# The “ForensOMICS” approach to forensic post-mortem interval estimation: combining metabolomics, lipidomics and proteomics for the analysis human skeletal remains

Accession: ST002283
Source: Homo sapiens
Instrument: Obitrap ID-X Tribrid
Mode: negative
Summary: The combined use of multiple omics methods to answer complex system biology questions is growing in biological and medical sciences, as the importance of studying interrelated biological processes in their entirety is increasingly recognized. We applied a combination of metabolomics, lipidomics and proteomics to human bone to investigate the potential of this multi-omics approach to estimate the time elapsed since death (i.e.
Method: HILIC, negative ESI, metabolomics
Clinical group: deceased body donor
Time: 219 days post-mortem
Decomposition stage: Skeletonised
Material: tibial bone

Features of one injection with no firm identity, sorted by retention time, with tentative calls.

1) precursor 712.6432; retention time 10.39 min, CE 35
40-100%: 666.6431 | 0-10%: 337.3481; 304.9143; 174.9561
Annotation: Likely the lipid Cer 42:0;O3 (C42H85NO4, [M+HCOO]-).

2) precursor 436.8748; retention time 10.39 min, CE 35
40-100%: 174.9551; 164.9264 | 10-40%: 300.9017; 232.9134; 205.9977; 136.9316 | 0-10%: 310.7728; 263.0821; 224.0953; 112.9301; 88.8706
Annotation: Likely inorganic or metal-containing ion.

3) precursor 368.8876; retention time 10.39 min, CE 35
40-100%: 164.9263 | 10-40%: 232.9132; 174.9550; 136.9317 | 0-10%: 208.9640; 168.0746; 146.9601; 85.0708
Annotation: Likely inorganic or metal-containing ion. The spectrum may be mixed.
